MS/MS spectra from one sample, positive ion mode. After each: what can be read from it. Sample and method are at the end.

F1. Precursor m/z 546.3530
mz=57.0704 int=11 C4H9+
mz=71.0859 int=10 C5H11+
mz=86.0966 int=46 C5H12N+
mz=104.1071 int=55 C5H14NO+
mz=146.9819 int=100 C2H5NaO4P+
mz=184.0736 int=44
mz=341.3057 int=34 C21H41O3+
mz=486.2684 int=9
mz=487.2795 int=38 C23H45NaO7P+ loss of C3H9N
mz=546.3521 int=12 C26H54NNaO7P+ (precursor)
Result: Likely formula C26H54NO7P ([M+Na]+, ion C26H54NNaO7P+). Likely class: Glycerophospholipids. (p = 0.98). RT = 396 s

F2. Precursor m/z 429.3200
mz=85.0287 int=15 C4H5O2+
mz=87.0326 int=3
mz=87.0888 int=4
mz=90.0371 int=3
mz=105.8567 int=3
mz=115.0366 int=34 C3H8NaO3+
mz=149.0963 int=32 C10H13O+
mz=406.0291 int=3
mz=429.3193 int=100 C22H46NaO6+ (precursor)
Result: Best ion formula, uncertain: C22H46NaO6+. A better scan would help confirm this. (p = 0.72). RT = 400 s

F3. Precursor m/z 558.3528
mz=59.0496 int=33 C3H7O+
mz=86.0966 int=11 C5H12N+
mz=104.1070 int=100 C5H14NO+
mz=117.0904 int=5 C6H13O2+
mz=146.9821 int=10 C2H5NaO4P+
mz=200.1534 int=5
mz=499.2812 int=12 C24H45NaO7P+ loss of C3H9N
mz=558.3514 int=6 C27H54NNaO7P+ (precursor)
Result: A weak lead: LPC 19:1, C27H54NO7P, [M+Na]+. (p = 0.93). RT = 395 s

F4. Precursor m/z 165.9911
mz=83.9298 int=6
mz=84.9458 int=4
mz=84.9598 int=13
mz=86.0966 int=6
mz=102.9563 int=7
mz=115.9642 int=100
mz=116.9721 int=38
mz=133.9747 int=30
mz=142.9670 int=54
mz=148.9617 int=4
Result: Reads as inorganic or metal-containing ion. (p = 0.80). RT = 396 s

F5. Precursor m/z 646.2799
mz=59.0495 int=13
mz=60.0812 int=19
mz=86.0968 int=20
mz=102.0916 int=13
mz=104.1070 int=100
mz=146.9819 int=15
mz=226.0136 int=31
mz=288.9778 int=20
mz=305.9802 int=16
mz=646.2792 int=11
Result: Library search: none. No confident formula. By mass alone: 104.1070 C5H14NO+, 102.0916 C5H12NO+, 86.0968 C5H12N+, 60.0812 C3H10N+, 59.0495 C3H7O+. RT = 403 s

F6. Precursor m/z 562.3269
mz=86.0966 int=20 C5H12N+
mz=103.8585 int=1
mz=104.1071 int=100 C5H14NO+
mz=105.1105 int=1
mz=156.0087 int=1
mz=184.0737 int=1
mz=350.2293 int=1
mz=503.2544 int=11 C23H45KO7P+ loss of C3H9N
mz=562.3245 int=2 C26H54KNO7P+ (precursor)
Result: A weak lead: LPC 18:0, C26H54NO7P, [M+K]+. (p = 0.56). RT = 403 s

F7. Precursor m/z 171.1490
mz=55.0547 int=6 C4H7+ loss of C5H12N2O
mz=72.0447 int=68 C3H6NO+ loss of C6H13N
mz=83.0857 int=20 C6H11+ loss of C3H8N2O
mz=89.0710 int=100 C3H9N2O+ loss of C6H10
mz=92.0496 int=6 C6H6N+ loss of C3H13NO
mz=107.9506 int=6
mz=125.9611 int=8
mz=130.9669 int=12
mz=148.9772 int=29
mz=171.1494 int=100 C9H19N2O+ (precursor)
Result: Tentatively 3-Cyclohexyl-1,1-dimethylurea, CN(C)C(=O)NC1CCCCC1 (C9H18N2O, [M+H]+). (p = 0.58). RT = 394 s.
Possible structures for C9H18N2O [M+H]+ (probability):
  3-Cyclohexyl-1,1-dimethylurea, CN(C)C(=O)NC1CCCCC1 (0.58)
  not listed (0.42)

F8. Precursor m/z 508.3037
mz=57.0704 int=4
mz=85.1014 int=4
mz=86.0965 int=13 C5H12N+
mz=88.0395 int=100 C3H6NO2+
mz=95.0857 int=6 C7H11+
mz=104.1071 int=77 C5H14NO+
mz=124.9999 int=5 C2H6O4P+
mz=155.0107 int=31 C3H8O5P+
mz=184.0737 int=11 C5H15NO4P+
mz=421.2726 int=4
Result: Best ion formula, uncertain: C24H47NO8P+. Likely class: Glycerophospholipids. (p = 0.81). RT = 401 s

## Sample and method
Species: Mus musculus
Acquired on: Q Exactive
This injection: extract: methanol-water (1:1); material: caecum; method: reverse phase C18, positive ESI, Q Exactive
Data set: ABX 3D Mouse Plates 1-16
Tags: 3DMouse
